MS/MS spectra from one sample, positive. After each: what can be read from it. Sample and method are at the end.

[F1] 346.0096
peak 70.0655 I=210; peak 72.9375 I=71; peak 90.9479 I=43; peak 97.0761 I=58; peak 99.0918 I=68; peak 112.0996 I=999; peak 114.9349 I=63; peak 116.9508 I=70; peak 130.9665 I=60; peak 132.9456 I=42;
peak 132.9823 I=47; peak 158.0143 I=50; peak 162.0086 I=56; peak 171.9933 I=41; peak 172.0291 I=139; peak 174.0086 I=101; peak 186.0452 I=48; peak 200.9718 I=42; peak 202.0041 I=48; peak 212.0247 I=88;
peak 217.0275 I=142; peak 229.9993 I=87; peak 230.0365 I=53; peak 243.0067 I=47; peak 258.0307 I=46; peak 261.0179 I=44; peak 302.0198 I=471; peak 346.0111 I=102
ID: Losses from the precursor: CO2 to 302.0198. Observed at 0.9 min.

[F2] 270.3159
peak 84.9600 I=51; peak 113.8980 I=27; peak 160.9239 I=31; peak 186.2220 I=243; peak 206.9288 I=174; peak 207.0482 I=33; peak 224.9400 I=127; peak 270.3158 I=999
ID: Ion formula C18H40N+; adduct and structure open. A better scan would help confirm this. Observed at 4.8 min.

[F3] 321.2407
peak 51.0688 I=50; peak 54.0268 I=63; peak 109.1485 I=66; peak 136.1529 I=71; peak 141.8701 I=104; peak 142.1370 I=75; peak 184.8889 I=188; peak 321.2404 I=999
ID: Ion formula C18H34NaO3+; adduct and structure open. Another ion of the same compound would help confirm this. Observed at 5.8 min.

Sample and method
Species: Homo sapiens
Mass spectrometer: Q Exactive
Study design: Pilot metabolomics of people with rheumatoid arthritis on a diet intervention. Feces, blood plasma and blood serum were sampled before (day -14), at start (day 0) and after (day +14) the diet.
Run details: clinical group: rheumatoid arthritis; time: day 0 of diet; material: blood plasma; treatment: Rox diet
Title: Pilot Data - Human Rheumatoid arthritis
Repository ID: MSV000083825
